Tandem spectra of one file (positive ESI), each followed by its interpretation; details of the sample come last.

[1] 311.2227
Mz 149.0590; ab 115; ion C9H9O2+
Mz 159.1170; ab 93; ion C12H15+
Mz 167.1082; ab 74
Mz 177.9143; ab 77
Mz 193.1639; ab 71
Mz 201.1132; ab 77; ion C10H17O4+
Mz 211.1303; ab 177; ion C12H19O3+
Mz 211.1603; ab 71
Mz 249.2227; ab 71; ion C17H29O+ (CH2O3 lost)
Mz 275.1988; ab 84; ion C18H27O2+ (2 H2O lost)
Mz 293.2102; ab 1000; ion C18H29O3+ (H2O lost)
Mz 294.2129; ab 158
Mz 300.1674; ab 81
Mz 309.1322; ab 127
Result: Likely formula C18H30O4 ([M+H]+, ion C18H31O4+). Retention time: 5.6 min.

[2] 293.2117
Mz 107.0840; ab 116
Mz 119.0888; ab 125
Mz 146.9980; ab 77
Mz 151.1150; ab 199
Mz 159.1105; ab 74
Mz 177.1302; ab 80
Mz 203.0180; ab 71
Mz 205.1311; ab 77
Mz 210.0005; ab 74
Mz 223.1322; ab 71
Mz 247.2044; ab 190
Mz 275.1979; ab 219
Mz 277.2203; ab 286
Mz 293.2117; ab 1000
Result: Tentative composition C18H29O3+. Retention time: 5.5 min.

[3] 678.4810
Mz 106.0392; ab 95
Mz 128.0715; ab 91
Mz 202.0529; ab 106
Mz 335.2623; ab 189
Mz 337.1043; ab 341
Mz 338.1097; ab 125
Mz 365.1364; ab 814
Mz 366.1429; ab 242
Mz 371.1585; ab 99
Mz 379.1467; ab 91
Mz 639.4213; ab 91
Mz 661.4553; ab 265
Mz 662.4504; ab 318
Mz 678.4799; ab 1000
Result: Tentative composition C35H68NO11+. This scan alone may not settle the call. Retention time: 6.3 min.

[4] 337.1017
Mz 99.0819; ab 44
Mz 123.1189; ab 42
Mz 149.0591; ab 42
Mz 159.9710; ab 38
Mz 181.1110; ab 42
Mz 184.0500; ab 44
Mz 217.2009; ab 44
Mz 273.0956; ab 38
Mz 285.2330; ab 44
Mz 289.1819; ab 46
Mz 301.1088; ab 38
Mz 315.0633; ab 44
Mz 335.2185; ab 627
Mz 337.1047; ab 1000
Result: Tentative composition C18H18NaO5+. This ion alone may not settle the call. Retention time: 5.2 min.

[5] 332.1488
Mz 105.0341; ab 309; ion C7H5O+ benzoyl
Mz 106.0367; ab 60
Mz 149.0594; ab 1000; ion C9H9O2+
Mz 150.0632; ab 139
Mz 185.0088; ab 32
Mz 235.2533; ab 32
Mz 277.2151; ab 34
Mz 295.2236; ab 34
Mz 330.3017; ab 60
Result: Likely Diethylene glycol dibenzoate, O=C(OCCOCCOC(=O)c1ccccc1)c1ccccc1 (C18H18O5, [M+NH4]+). Class: Benzene and substituted derivatives. This scan alone may not settle the call. Retention time: 5.3 min.
Possible structures for C18H18O5 [M+NH4]+ (probability): Diethylene glycol dibenzoate, O=C(OCCOCCOC(=O)c1ccccc1)c1ccccc1, p=79%; other, p=21%

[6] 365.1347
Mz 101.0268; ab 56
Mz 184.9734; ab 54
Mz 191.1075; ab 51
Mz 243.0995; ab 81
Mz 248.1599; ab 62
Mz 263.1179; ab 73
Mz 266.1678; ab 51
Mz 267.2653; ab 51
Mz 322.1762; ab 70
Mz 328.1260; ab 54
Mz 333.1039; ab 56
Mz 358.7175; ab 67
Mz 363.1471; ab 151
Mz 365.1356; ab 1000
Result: Composition C20H22NaO5+; not identified further. This ion alone may not settle the call. Retention time: 5.4 min.

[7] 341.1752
Mz 105.0338; ab 53; ion C7H5O+
Mz 105.0678; ab 49; ion C8H9+
Mz 106.0741; ab 43
Mz 133.0648; ab 184; ion C9H9O+
Mz 135.0804; ab 130; ion C9H11O+
Mz 145.0652; ab 42; ion C10H9O+
Mz 163.0770; ab 215
Mz 173.0968; ab 129; ion C12H13O+
Mz 191.1063; ab 1000; ion C12H15O2+
Mz 192.1102; ab 147
Mz 323.1654; ab 45; ion C21H23O3+ (H2O lost)
Mz 325.1460; ab 162
Mz 339.1105; ab 43
Mz 341.1747; ab 118; ion C21H25O4+ precursor
Result: Tentatively Bisphenol A diglycidyl ether, CC(C)(c1ccc(OCC2CO2)cc1)c1ccc(OCC2CO2)cc1 or a related isomer (C21H24O4, [M+H]+). This scan alone may not settle the call. Retention time: 5.5 min.
Possible structures for C21H24O4 [M+H]+ (probability): Bisphenol A diglycidyl ether, CC(C)(c1ccc(OCC2CO2)cc1)c1ccc(OCC2CO2)cc1, p=31%; CC(C)(c1ccc(OCC2CO2)cc1)c1ccc(OC2COC2)cc1, p=3%; CC(C)(c1ccc(OCC2CO2)cc1)c1ccc(OC2CCO2)cc1, p=3%; other, p=63%

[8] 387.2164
Mz 107.0501; ab 173; ion C7H7O+
Mz 135.0817; ab 118
Mz 147.0804; ab 80; ion C10H11O+
Mz 158.0758; ab 54
Mz 173.0950; ab 412; ion C12H13O+
Mz 174.1004; ab 65
Mz 175.1119; ab 51; ion C12H15O+
Mz 191.1065; ab 1000; ion C12H15O2+
Mz 192.1078; ab 247
Mz 227.1366; ab 53
Mz 232.1076; ab 50
Mz 237.1487; ab 529; ion C14H21O3+
Mz 238.1544; ab 101
Mz 245.1421; ab 92
Result: Likely CCOCC(O)COc1ccc(C(C)(C)c2ccc(OCC3CO3)cc2)cc1 (C23H30O5, [M+H]+). Retention time: 5.4 min.
Possible structures for C23H30O5 [M+H]+ (probability): CCOCC(O)COc1ccc(C(C)(C)c2ccc(OCC3CO3)cc2)cc1, p=70%; other, p=30%

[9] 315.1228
Mz 91.0525; ab 89; ion C7H7+
Mz 105.0341; ab 228; ion C7H5O+ benzoyl
Mz 106.0361; ab 54
Mz 121.1000; ab 54; ion C9H13+
Mz 132.0488; ab 62
Mz 149.0604; ab 1000; ion C9H9O2+
Mz 150.0617; ab 139
Mz 177.0934; ab 105
Mz 197.1520; ab 54
Mz 203.1316; ab 54
Mz 258.0761; ab 54
Mz 263.2343; ab 59
Mz 279.2364; ab 75
Mz 282.1356; ab 78
Result: Likely Diethylene glycol dibenzoate, O=C(OCCOCCOC(=O)c1ccccc1)c1ccccc1 (C18H18O5, [M+H]+). This scan alone may not settle the call. Retention time: 5.3 min.
Possible structures for C18H18O5 [M+H]+ (probability): Diethylene glycol dibenzoate, O=C(OCCOCCOC(=O)c1ccccc1)c1ccccc1, p=71%; other, p=29%

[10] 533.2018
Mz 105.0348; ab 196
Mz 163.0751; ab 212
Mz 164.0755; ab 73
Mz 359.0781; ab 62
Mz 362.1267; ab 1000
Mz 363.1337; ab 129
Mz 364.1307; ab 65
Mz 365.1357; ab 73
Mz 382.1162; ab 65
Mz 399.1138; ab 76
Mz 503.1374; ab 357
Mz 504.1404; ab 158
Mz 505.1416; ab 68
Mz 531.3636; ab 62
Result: [M+H]+ of C26H25FN8O4; best candidate, uncertain: C#CCN(Cc1cc2c(=O)[nH]c(C)nc2cc1C)c1ccc(C(=O)NC(CCc2nn[nH]n2)C(=O)O)c(F)c1. This scan alone may not settle the call. Retention time: 5.8 min.
Possible structures for C26H25FN8O4 [M+H]+ (probability): C#CCN(Cc1cc2c(=O)[nH]c(C)nc2cc1C)c1ccc(C(=O)NC(CCc2nn[nH]n2)C(=O)O)c(F)c1, p=52%; other, p=48%

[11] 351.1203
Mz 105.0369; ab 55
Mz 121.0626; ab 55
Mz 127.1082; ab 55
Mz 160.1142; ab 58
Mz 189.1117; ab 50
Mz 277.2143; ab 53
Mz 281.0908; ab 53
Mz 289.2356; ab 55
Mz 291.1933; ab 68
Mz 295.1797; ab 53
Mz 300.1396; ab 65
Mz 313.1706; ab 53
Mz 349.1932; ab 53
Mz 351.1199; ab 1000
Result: Composition C19H20NaO5+; not identified further. This ion alone may not settle the call. Retention time: 5.6 min.

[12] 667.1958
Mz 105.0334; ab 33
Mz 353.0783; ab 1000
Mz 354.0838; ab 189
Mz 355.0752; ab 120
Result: Tentative composition C32H36NaO14+. This scan alone may not settle the call. Retention time: 5.3 min.

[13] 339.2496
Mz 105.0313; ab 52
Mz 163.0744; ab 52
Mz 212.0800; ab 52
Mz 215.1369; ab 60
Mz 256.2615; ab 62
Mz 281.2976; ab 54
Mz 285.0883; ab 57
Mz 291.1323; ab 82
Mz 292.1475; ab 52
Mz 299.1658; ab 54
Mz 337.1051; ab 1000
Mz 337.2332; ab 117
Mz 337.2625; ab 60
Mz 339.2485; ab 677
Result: Tentative composition C18H36NaO4+. This scan alone may not settle the call. Retention time: 5.5 min.

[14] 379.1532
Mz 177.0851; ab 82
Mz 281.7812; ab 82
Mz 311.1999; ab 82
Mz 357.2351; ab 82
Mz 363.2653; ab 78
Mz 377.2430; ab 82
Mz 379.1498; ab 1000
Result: Tentative composition C21H24NaO5+. This ion alone may not settle the call. Retention time: 6.3 min.

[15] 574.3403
Mz 107.0892; ab 44
Mz 121.0267; ab 70; ion C7H5O2+
Mz 143.1140; ab 46
Mz 149.0228; ab 1000; ion C8H5O3+
Mz 150.0224; ab 162
Mz 205.0853; ab 284; ion C12H13O3+
Mz 206.0922; ab 95
Mz 222.9873; ab 62
Mz 245.1370; ab 65; ion C12H21O5+
Mz 261.1089; ab 49; ion C15H17O4+
Mz 279.1581; ab 644; ion C16H23O4+
Mz 280.1637; ab 82
Mz 301.1403; ab 586; ion C18H21O4+
Mz 437.2036; ab 57
Result: Tentative composition C32H48NO8+. This ion alone may not settle the call. Retention time: 6.2 min.

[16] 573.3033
Mz 98.9826; ab 103; ion H4O4P+
Mz 155.0106; ab 75
Mz 177.1116; ab 55; ion C8H17O4+
Mz 233.0779; ab 63
Mz 313.2722; ab 1000; ion C19H37O3+
Mz 314.2766; ab 162
Mz 335.0681; ab 61; ion C9H20O11P+
Mz 337.1034; ab 67
Mz 365.1375; ab 156
Mz 383.2892; ab 85; ion C19H44O5P+
Mz 401.2937; ab 59
Mz 537.2924; ab 107
Mz 555.2905; ab 150; ion C25H48O11P+ (H2O lost)
Mz 556.2875; ab 89
Result: Likely the lipid LPI 16:0 (C25H49O12P, [M+H]+). Retention time: 5.8 min.

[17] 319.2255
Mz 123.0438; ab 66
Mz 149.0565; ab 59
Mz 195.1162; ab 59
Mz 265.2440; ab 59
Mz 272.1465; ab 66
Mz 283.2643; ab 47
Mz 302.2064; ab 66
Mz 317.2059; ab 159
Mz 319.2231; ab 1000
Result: Tentative composition C18H32NaO3+. This ion alone may not settle the call. Retention time: 6.3 min.

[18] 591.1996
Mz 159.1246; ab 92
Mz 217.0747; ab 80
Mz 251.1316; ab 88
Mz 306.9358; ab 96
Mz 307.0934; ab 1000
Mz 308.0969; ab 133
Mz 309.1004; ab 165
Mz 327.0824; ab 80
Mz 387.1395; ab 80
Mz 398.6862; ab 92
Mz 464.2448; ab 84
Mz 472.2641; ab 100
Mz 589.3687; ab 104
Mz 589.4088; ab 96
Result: Composition C34H32NaO8+; not identified further. This scan alone may not settle the call. Retention time: 5.7 min.

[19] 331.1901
Mz 105.0345; ab 124; ion C7H5O+
Mz 107.0388; ab 52
Mz 113.0976; ab 56
Mz 126.1006; ab 49
Mz 143.0809; ab 49
Mz 149.0601; ab 1000; ion C9H9O2+
Mz 150.0618; ab 153
Mz 197.1908; ab 49; ion C13H25O+
Mz 209.1169; ab 52; ion C12H17O3+
Mz 294.2156; ab 52
Mz 295.2209; ab 49
Mz 313.9312; ab 49
Mz 315.1265; ab 61
Mz 331.1863; ab 214; ion C18H28NaO4+ precursor
Result: Tentative composition C18H28NaO4+. This scan alone may not settle the call. Retention time: 5.7 min.
Possible structures for C18H28O4 [M+Na]+ (probability): 2-(2-heptoxyethoxy)ethyl benzoate, CCCCCCCOCCOCCOC(=O)c1ccccc1, p=24%; other, p=76%

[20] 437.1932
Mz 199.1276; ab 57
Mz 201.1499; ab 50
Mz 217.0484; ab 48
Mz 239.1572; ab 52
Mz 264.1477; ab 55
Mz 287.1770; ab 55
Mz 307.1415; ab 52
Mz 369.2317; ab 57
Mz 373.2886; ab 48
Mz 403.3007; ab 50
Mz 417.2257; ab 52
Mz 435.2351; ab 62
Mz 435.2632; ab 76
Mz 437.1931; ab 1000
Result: Composition C24H30NaO6+; not identified further. This ion alone may not settle the call. Retention time: 5.1 min.

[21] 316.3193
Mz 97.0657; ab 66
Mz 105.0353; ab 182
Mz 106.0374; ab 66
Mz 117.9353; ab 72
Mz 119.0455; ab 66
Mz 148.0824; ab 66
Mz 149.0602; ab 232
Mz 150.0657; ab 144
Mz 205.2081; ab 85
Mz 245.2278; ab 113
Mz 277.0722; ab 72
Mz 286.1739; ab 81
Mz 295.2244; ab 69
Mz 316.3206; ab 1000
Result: Tentative composition C19H42NO2+. This scan alone may not settle the call. Retention time: 5.0 min.

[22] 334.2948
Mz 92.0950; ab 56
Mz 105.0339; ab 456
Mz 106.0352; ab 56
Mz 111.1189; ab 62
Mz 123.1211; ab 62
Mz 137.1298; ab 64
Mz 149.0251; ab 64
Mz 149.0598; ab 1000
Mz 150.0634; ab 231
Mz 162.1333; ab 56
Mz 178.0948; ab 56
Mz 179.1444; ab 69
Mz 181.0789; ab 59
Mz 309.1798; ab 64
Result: Tentative composition C18H40NO4+. This ion alone may not settle the call. Retention time: 5.4 min.

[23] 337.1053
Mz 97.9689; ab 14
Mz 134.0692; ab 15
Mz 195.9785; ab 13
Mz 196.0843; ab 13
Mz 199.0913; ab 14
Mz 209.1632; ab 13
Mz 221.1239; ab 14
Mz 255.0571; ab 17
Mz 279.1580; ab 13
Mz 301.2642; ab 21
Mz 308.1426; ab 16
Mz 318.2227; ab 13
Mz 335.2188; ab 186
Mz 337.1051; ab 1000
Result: Tentative composition C18H18NaO5+. This ion alone may not settle the call. Retention time: 5.3 min.

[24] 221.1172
Mz 98.9749; ab 56
Mz 105.0335; ab 1000; ion C7H5O+
Mz 106.0372; ab 53
Mz 159.9733; ab 94
Mz 161.9812; ab 70
Mz 163.0758; ab 801; ion C10H11O2+ (C3H6O lost)
Mz 164.0782; ab 188
Mz 180.0527; ab 76
Mz 186.0809; ab 79
Mz 219.1387; ab 65
Mz 221.1180; ab 59; ion C13H17O3+ precursor
Result: Tentative composition C13H17O3+. This scan alone may not settle the call. Retention time: 5.1 min.

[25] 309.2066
Mz 103.0532; ab 77; ion C8H7+
Mz 109.0246; ab 95
Mz 111.0455; ab 71
Mz 123.0466; ab 105
Mz 133.1017; ab 71; ion C10H13+
Mz 165.0882; ab 80; ion C10H13O2+
Mz 193.1225; ab 1000; ion C12H17O2+
Mz 194.1260; ab 222
Mz 195.1358; ab 89; ion C12H19O2+
Mz 247.2084; ab 74
Mz 249.0313; ab 74
Mz 291.1917; ab 105; ion C18H27O3+ (H2O lost)
Mz 293.2082; ab 163
Mz 307.2216; ab 86
Result: Tentatively the lipid FA 18:4;O2 (C18H28O4, [M+H]+). Retention time: 5.7 min.

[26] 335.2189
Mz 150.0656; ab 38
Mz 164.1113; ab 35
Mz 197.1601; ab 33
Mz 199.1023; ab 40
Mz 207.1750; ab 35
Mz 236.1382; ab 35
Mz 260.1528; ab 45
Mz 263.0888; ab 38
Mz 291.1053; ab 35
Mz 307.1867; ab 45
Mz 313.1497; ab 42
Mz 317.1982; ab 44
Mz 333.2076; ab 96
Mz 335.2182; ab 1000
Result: Tentative composition C20H31O4+. This scan alone may not settle the call. Retention time: 5.2 min.

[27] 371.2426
Mz 107.0847; ab 93; ion C8H11+
Mz 109.1039; ab 48
Mz 125.0958; ab 258; ion C8H13O+
Mz 127.1121; ab 254; ion C8H15O+
Mz 143.1095; ab 48
Mz 153.0936; ab 78
Mz 171.1008; ab 269; ion C9H15O3+
Mz 181.1270; ab 52
Mz 189.1116; ab 258; ion C9H17O4+
Mz 226.0950; ab 48
Mz 227.1270; ab 171; ion C12H19O4+
Mz 245.1499; ab 52
Mz 369.2968; ab 56
Mz 371.2443; ab 1000; ion C20H35O6+ precursor
Result: Tentative composition C20H35O6+. Retention time: 5.4 min.

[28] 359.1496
Mz 105.0334; ab 503; ion C7H5O+ benzoyl
Mz 106.0364; ab 69
Mz 117.0688; ab 39
Mz 149.0597; ab 1000; ion C9H9O2+
Mz 150.0621; ab 185
Mz 151.0634; ab 41
Mz 163.0756; ab 359; ion C10H11O2+
Mz 164.0807; ab 66
Mz 191.1020; ab 41
Mz 210.1129; ab 39
Mz 250.1463; ab 43
Mz 279.0845; ab 41; ion C14H15O6+ (C6H8 lost)
Mz 319.1841; ab 41
Mz 340.3053; ab 39
Result: Likely Triethylene glycol dibenzoate, O=C(OCCOCCOCCOC(=O)c1ccccc1)c1ccccc1 (C20H22O6, [M+H]+). Retention time: 5.3 min.
Possible structures for C20H22O6 [M+H]+ (probability): Triethylene glycol dibenzoate, O=C(OCCOCCOCCOC(=O)c1ccccc1)c1ccccc1, p=85%; other, p=15%

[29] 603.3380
Mz 97.1001; ab 105; ion C7H13+
Mz 107.0854; ab 76; ion C8H11+
Mz 125.0961; ab 101; ion C8H13O+
Mz 153.0905; ab 129; ion C9H13O2+
Mz 227.1283; ab 631; ion C12H19O4+
Mz 397.2211; ab 400; ion C21H33O7+
Mz 398.2288; ab 170
Mz 415.2313; ab 1000; ion C21H35O8+
Mz 416.2340; ab 233
Mz 549.3035; ab 91; ion C30H45O9+ (3 H2O lost)
Mz 567.3162; ab 328; ion C30H47O10+ (2 H2O lost)
Mz 568.3224; ab 84
Mz 585.3270; ab 357; ion C30H49O11+ (H2O lost)
Mz 586.3279; ab 147
Result: Tentative composition C30H51O12+. Retention time: 5.1 min.

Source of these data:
Sample origin: Homo sapiens
Mass spectrometer: maXis
This injection: material: skin swab
Title: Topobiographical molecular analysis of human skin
